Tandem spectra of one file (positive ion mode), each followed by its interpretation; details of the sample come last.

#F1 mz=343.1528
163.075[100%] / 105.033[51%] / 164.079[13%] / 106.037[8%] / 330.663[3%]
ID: Ion formula probably C20H23O5+. Another ion of the same compound would help confirm this. tR 1 s.
Fragment ions: 163.075 C10H11O2+; 105.033 C7H5O+

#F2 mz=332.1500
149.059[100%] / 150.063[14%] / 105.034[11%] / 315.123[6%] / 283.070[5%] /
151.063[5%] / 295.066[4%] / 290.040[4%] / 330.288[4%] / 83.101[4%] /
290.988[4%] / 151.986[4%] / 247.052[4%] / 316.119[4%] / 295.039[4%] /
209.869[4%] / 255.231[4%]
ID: Likely Diethylene glycol dibenzoate, O=C(OCCOCCOC(=O)c1ccccc1)c1ccccc1 (C18H18O5, [M+NH4]+). A better scan would help confirm this. tR 6 s.
Ranked candidates for C18H18O5 [M+NH4]+: Diethylene glycol dibenzoate, O=C(OCCOCCOC(=O)c1ccccc1)c1ccccc1 0.71; something else 0.29
Fragment ions: 315.123 C18H19O5+ (loss of NH3); 149.059 C9H9O2+ (piece *CCOC(=O)c1ccccc1); 105.034 C7H5O+ benzoyl

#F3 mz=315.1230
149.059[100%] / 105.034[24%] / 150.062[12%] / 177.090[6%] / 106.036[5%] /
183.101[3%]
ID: Likely Diethylene glycol dibenzoate, O=C(OCCOCCOC(=O)c1ccccc1)c1ccccc1 (C18H18O5, [M+H]+). tR 7 s.
Ranked candidates for C18H18O5 [M+H]+: Diethylene glycol dibenzoate, O=C(OCCOCCOC(=O)c1ccccc1)c1ccccc1 0.86; something else 0.14
Fragment ions: 177.090 C11H13O2+; 149.059 C9H9O2+ (piece *CCOC(=O)c1ccccc1); 105.034 C7H5O+ benzoyl

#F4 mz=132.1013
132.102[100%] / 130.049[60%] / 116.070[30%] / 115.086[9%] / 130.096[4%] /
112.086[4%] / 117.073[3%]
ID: Ion formula C6H14NO2+; adduct and structure open. A better scan would help confirm this. tR 20 s.

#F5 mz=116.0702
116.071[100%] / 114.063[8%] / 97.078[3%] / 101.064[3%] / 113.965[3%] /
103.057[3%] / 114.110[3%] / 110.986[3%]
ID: Ion formula probably C5H10NO2+. tR 20 s.

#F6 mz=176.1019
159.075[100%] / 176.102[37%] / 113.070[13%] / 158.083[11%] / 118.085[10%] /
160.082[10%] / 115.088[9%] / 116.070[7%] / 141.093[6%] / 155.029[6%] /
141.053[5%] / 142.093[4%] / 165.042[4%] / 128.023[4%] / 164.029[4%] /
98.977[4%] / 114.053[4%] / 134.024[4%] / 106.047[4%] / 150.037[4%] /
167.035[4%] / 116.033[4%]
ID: Ion formula probably C6H14N3O3+. A better scan would help confirm this. tR 20 s.
Ranked candidates for C6H13N3O3 [M+H]+: Citrulline, NC(=O)NCCCC(N)C(=O)O 0.20; something else 0.80
Fragment ions: 176.102 C6H14N3O3+ (precursor); 159.075 C6H11N2O3+ (loss of NH3); 118.085 C5H12NO2+ (loss of CH2N2O); 116.070 C5H10NO2+ (loss of CH4N2O); 114.053 C5H8NO2+ (loss of CH6N2O); 113.070 C5H9N2O+ (loss of CH5NO2)

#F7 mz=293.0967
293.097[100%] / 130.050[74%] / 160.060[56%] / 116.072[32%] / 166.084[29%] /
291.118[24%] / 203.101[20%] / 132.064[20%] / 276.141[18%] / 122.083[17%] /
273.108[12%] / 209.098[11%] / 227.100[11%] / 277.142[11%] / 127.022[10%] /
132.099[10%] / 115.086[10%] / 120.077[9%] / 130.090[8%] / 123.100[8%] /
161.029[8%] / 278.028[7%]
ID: [M+H]+ of C10H16N2O8; probably EDTA, O=C(O)CN(CCN(CC(=O)O)CC(=O)O)CC(=O)O or a near isomer. A better scan would help confirm this. tR 20 s.
Ranked candidates for C10H16N2O8 [M+H]+: EDTA, O=C(O)CN(CCN(CC(=O)O)CC(=O)O)CC(=O)O 0.40; something else 0.60
Fragment ions: 293.097 C10H17N2O8+ (precursor); 203.101 C8H15N2O4+ (loss of C2H2O4); 166.084 C9H12NO2+; 160.060 C6H10NO4+; 132.099 C6H14NO2+; 132.064 C5H10NO3+; 130.050 C5H8NO3+; 127.022 C2H7O6+; 116.072 C5H10NO2+; 115.086 C5H11N2O+

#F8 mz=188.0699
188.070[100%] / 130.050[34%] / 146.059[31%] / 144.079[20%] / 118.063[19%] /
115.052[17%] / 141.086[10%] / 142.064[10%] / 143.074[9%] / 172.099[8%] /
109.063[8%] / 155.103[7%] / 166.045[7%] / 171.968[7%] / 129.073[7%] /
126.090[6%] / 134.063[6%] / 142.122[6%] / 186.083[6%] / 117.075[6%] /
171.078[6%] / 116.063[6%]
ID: Ion formula probably C11H10NO2+. tR 23 s.

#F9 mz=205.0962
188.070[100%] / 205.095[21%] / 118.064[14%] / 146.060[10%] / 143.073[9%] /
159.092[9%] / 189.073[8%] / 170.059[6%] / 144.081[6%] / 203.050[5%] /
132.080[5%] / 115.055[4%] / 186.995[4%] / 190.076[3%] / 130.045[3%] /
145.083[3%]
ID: [M+H]+ of C11H12N2O2; probably Tryptophan, NC(Cc1c[nH]c2ccccc12)C(=O)O or a near isomer. Likely class: Indoles and derivatives. tR 24 s.
Ranked candidates for C11H12N2O2 [M+H]+: Tryptophan, NC(Cc1c[nH]c2ccccc12)C(=O)O 0.43; something else 0.57
Fragment ions: 205.095 C11H13N2O2+ (precursor); 188.070 C11H10NO2+ (loss of NH3); 170.059 C11H8NO+ (loss of H2O + NH3); 159.092 C10H11N2+ (loss of CH2O2); 146.060 C9H8NO+ (loss of C2H5NO); 144.081 C10H10N+ (loss of CH3NO2); 132.080 C9H10N+ (loss of C2H3NO2); 118.064 C8H8N+ (loss of C3H5NO2); 115.055 C9H7+ (loss of C2H6N2O2)

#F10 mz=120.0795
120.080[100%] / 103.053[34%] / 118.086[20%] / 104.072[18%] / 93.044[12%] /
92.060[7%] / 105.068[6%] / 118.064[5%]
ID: Ion formula C8H10N+; adduct and structure open. tR 25 s.

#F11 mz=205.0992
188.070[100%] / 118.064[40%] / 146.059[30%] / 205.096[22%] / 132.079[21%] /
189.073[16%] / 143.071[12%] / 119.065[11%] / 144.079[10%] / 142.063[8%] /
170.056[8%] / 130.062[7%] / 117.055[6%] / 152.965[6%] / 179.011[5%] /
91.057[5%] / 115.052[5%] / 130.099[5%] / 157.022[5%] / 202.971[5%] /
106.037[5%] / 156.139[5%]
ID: Likely formula C11H12N2O2 ([M+H]+, ion C11H13N2O2+). tR 43 s.
Ranked candidates for C11H12N2O2 [M+H]+: Tryptophan, NC(Cc1c[nH]c2ccccc12)C(=O)O 0.26; 2-(1H-indol-3-ylmethylamino)acetic acid, O=C(O)CNCc1c[nH]c2ccccc12 0.03; something else 0.71
Fragment ions: 205.096 C11H13N2O2+ (precursor); 188.070 C11H10NO2+ (loss of NH3); 146.059 C9H8NO+ (loss of C2H5NO); 144.079 C10H10N+ (loss of CH3NO2); 142.063 C10H8N+ (loss of CH5NO2); 132.079 C9H10N+ (loss of C2H3NO2); 118.064 C8H8N+ (loss of C3H5NO2); 115.052 C9H7+ (loss of C2H6N2O2)

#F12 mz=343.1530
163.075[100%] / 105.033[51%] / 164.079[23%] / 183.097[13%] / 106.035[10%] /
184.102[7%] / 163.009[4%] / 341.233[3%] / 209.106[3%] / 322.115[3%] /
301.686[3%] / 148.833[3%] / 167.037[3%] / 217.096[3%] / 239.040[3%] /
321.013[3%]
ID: [M+H]+ of C20H22O5; best candidate, uncertain: Di(propylene glycol) dibenzoate, CC(COCC(C)OC(=O)c1ccccc1)OC(=O)c1ccccc1. A better scan would help confirm this. tR 47 s.
Ranked candidates for C20H22O5 [M+H]+: Di(propylene glycol) dibenzoate, CC(COCC(C)OC(=O)c1ccccc1)OC(=O)c1ccccc1 0.52; 2-(2-benzoyloxypropoxy)propyl benzoate, CC(COC(=O)c1ccccc1)OCC(C)OC(=O)c1ccccc1 0.16; 3-(3-benzoyloxypropoxy)propyl benzoate, O=C(OCCCOCCCOC(=O)c1ccccc1)c1ccccc1 0.05; 2-(1-benzoyloxypropan-2-yloxy)propyl benzoate, CC(COC(=O)c1ccccc1)OC(C)COC(=O)c1ccccc1 0.05; something else 0.22
Fragment ions: 163.075 C10H11O2+; 105.033 C7H5O+

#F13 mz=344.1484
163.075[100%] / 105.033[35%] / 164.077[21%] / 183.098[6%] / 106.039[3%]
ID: Ion formula probably C19H22NO5+. A better scan would help confirm this. tR 54 s.
Fragment ions: 163.075 C10H11O2+; 105.033 C7H5O+

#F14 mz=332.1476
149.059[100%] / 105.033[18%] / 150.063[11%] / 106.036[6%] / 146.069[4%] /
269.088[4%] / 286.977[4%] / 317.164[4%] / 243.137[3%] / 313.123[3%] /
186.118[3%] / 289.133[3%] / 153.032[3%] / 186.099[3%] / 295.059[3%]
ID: Tentatively Diethylene glycol dibenzoate, O=C(OCCOCCOC(=O)c1ccccc1)c1ccccc1 or a related isomer (C18H18O5, [M+NH4]+). tR 55 s.
Ranked candidates for C18H18O5 [M+NH4]+: Diethylene glycol dibenzoate, O=C(OCCOCCOC(=O)c1ccccc1)c1ccccc1 0.45; something else 0.55
Fragment ions: 149.059 C9H9O2+; 105.033 C7H5O+

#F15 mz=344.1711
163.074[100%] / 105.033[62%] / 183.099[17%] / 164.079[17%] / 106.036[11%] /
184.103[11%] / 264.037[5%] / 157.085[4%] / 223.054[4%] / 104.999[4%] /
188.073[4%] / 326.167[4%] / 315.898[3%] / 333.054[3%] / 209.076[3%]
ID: Ion formula probably C16H26NO7+. tR 63 s.
Fragment ions: 183.099 C10H15O3+; 163.074 C10H11O2+; 105.033 C7H5O+

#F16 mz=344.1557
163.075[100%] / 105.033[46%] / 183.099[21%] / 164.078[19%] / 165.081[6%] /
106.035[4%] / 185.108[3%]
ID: Ion formula probably C20H23O5+. What was isolated is the M+1 isotope of that ion. tR 63 s.

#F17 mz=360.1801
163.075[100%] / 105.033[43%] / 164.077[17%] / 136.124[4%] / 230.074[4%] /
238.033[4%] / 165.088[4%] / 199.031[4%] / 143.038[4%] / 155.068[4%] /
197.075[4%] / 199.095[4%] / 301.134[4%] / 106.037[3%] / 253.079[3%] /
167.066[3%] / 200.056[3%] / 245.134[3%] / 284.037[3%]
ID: [M+NH4]+ of C20H22O5; probably Di(propylene glycol) dibenzoate, CC(COCC(C)OC(=O)c1ccccc1)OC(=O)c1ccccc1 or a near isomer. Likely class: Benzene and substituted derivatives. tR 77 s.
Ranked candidates for C20H22O5 [M+NH4]+: Di(propylene glycol) dibenzoate, CC(COCC(C)OC(=O)c1ccccc1)OC(=O)c1ccccc1 0.30; 2-(2-benzoyloxypropoxy)propyl benzoate, CC(COC(=O)c1ccccc1)OCC(C)OC(=O)c1ccccc1 0.14; 2-(1-benzoyloxypropan-2-yloxy)propyl benzoate, CC(COC(=O)c1ccccc1)OC(C)COC(=O)c1ccccc1 0.06; 3-(3-benzoyloxypropoxy)propyl benzoate, O=C(OCCCOCCCOC(=O)c1ccccc1)c1ccccc1 0.04; something else 0.46
Fragment ions: 163.075 C10H11O2+; 105.033 C7H5O+

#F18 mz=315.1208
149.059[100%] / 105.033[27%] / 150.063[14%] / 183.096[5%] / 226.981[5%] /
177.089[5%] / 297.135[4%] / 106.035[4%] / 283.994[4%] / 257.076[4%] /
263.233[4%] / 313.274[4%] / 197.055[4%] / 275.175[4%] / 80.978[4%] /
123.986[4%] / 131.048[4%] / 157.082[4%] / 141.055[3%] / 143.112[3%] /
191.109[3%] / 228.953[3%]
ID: Likely Diethylene glycol dibenzoate, O=C(OCCOCCOC(=O)c1ccccc1)c1ccccc1 (C18H18O5, [M+H]+). A better scan would help confirm this. tR 78 s.
Ranked candidates for C18H18O5 [M+H]+: Diethylene glycol dibenzoate, O=C(OCCOCCOC(=O)c1ccccc1)c1ccccc1 0.81; something else 0.19
Fragment ions: 177.089 C11H13O2+; 149.059 C9H9O2+ (piece *CCOC(=O)c1ccccc1); 105.033 C7H5O+ benzoyl

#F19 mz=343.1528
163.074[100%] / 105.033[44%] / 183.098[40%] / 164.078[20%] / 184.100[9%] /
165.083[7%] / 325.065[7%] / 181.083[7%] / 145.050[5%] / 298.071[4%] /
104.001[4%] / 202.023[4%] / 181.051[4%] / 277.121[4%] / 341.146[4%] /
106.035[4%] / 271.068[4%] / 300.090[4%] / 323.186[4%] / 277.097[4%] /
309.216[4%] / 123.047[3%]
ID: Tentatively Di(propylene glycol) dibenzoate, CC(COCC(C)OC(=O)c1ccccc1)OC(=O)c1ccccc1 or a related isomer (C20H22O5, [M+H]+). tR 81 s.
Ranked candidates for C20H22O5 [M+H]+: Di(propylene glycol) dibenzoate, CC(COCC(C)OC(=O)c1ccccc1)OC(=O)c1ccccc1 0.30; 2-(2-benzoyloxypropoxy)propyl benzoate, CC(COC(=O)c1ccccc1)OCC(C)OC(=O)c1ccccc1 0.20; 3-(3-benzoyloxypropoxy)propyl benzoate, O=C(OCCCOCCCOC(=O)c1ccccc1)c1ccccc1 0.10; 3-(2-benzoyloxypropoxy)propyl benzoate, CC(COCCCOC(=O)c1ccccc1)OC(=O)c1ccccc1 0.04; something else 0.36
Fragment ions: 181.083 C10H13O3+; 163.074 C10H11O2+; 145.050 C6H9O4+; 105.033 C7H5O+

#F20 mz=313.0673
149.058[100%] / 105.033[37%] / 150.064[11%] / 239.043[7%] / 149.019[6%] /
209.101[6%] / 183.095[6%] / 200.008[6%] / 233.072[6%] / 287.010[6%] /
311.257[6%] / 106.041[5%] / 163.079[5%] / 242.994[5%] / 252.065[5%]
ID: Ion formula probably C15H14NaO6+. Another ion of the same compound would help confirm this. tR 83 s.
Fragment ions: 149.019 C6H6NaO3+; 105.033 C7H5O+

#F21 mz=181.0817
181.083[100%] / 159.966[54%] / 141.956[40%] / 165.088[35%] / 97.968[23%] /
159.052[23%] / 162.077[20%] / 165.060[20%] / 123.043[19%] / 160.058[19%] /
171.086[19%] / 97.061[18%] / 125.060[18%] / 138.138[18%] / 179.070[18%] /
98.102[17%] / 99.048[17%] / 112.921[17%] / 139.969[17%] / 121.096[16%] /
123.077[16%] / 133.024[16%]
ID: Ion formula probably C8H14NaO3+. Another ion of the same compound would help confirm this. Some main peaks are unassigned, so the spectrum may be mixed. tR 89 s.

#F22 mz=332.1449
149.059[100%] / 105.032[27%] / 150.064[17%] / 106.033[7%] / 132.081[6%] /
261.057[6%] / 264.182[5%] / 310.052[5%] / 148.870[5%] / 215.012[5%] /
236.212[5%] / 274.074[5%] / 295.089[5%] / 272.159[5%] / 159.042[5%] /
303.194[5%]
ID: Tentatively Diethylene glycol dibenzoate, O=C(OCCOCCOC(=O)c1ccccc1)c1ccccc1 or a related isomer (C18H18O5, [M+NH4]+). tR 95 s.
Ranked candidates for C18H18O5 [M+NH4]+: Diethylene glycol dibenzoate, O=C(OCCOCCOC(=O)c1ccccc1)c1ccccc1 0.45; something else 0.55
Fragment ions: 159.042 C10H7O2+; 149.059 C9H9O2+; 105.032 C7H5O+

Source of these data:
Organism or sample type: Homo sapiens
Mass spectrometer: maXis
Preparation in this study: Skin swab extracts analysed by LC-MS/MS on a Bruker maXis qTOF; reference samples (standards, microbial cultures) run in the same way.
Material: skin swab
Title: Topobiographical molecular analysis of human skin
